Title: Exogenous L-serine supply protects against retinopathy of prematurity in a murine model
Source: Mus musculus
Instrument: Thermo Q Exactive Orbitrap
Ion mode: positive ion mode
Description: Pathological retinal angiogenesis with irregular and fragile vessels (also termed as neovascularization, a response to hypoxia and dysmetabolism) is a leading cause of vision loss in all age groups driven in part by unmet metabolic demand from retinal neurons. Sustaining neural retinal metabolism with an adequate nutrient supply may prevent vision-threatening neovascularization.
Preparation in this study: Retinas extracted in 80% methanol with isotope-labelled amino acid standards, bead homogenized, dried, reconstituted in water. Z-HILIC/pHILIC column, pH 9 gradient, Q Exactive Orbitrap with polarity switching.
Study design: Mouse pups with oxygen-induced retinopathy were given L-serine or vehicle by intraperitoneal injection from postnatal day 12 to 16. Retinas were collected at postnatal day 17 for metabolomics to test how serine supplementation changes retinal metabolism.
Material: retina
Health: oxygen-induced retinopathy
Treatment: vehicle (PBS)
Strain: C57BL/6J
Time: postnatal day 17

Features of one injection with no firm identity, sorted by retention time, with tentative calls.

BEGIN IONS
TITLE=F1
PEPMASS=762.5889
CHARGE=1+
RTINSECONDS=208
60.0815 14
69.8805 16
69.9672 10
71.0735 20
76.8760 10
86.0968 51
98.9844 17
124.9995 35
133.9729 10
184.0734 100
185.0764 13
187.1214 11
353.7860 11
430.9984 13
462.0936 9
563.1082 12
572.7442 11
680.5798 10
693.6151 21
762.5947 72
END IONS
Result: Ion C42H83NO8P+, likely [M+H]+ of C42H82NO8P; structure open. What was isolated is the M+2 isotope of that ion.

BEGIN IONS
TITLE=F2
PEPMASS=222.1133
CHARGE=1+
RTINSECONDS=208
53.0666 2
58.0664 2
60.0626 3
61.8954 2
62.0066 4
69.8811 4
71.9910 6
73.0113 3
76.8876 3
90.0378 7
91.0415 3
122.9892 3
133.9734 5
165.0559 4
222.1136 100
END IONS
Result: Ion formula C12H17N2S+; adduct and structure open. What was isolated is the M+1 isotope of that ion.

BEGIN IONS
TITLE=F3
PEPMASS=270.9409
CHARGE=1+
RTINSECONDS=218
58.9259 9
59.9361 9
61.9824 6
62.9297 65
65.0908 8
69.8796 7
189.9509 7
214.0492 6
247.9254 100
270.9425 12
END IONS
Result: Likely inorganic or metal-containing ion.

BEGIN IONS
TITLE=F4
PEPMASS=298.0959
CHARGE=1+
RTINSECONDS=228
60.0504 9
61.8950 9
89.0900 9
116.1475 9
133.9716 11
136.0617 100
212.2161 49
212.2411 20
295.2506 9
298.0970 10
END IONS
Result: Likely 5'-methylthioadenosine, CSCC1OC(n2cnc3c(N)ncnc32)C(O)C1O (C11H15N5O3S, [M+H]+). This scan alone may not settle the call.
Possible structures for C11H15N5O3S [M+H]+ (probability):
- 5'-methylthioadenosine, CSCC1OC(n2cnc3c(N)ncnc32)C(O)C1O (89%)
- not listed (11%)

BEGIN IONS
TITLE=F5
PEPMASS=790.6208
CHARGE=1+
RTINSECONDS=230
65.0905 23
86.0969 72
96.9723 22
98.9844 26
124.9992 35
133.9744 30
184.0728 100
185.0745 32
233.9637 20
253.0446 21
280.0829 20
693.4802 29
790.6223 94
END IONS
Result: Probably PC 36:1, C44H86NO8P, as [M+H]+. What was isolated is the M+2 isotope of that ion.

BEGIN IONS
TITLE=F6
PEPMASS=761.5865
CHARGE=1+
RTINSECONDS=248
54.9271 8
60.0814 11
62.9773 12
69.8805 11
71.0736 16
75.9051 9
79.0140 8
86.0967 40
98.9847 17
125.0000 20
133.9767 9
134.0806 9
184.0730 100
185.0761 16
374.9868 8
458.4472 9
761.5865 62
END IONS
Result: Ion C42H83NO8P+, likely [M+H]+ of C42H82NO8P; structure open. Likely class: Glycerophospholipids. What was isolated is the M+1 isotope of that ion.

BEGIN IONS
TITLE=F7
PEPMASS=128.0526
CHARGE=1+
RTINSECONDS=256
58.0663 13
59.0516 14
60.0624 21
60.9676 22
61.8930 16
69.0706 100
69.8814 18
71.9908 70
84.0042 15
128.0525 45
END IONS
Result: Mass differences fit C4H8 to 71.9908. Peaks explained: 71.9908 C2H2NS+, 69.0706 C5H9+. Ion C6H10NS+, likely [M+H]+ of C6H9NS; structure open.
Possible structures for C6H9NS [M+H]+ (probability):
- 4-Pentenyl isothiocyanate, C=CCCCN=C=S (46%)
- C=CC(C)CN=C=S (6%)
- 1-(isothiocyanatomethyl)-1-methylcyclopropane, CC1(CN=C=S)CC1 (4%)
- not listed (44%)

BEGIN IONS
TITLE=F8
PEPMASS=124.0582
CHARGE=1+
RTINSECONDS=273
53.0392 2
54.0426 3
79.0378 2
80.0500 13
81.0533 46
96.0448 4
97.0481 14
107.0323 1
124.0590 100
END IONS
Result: Mass differences fit HCN to 97.0481, HNCO to 81.0533. Ion formula C6H7N2O+; adduct and structure open. What was isolated is the M+1 isotope of that ion.
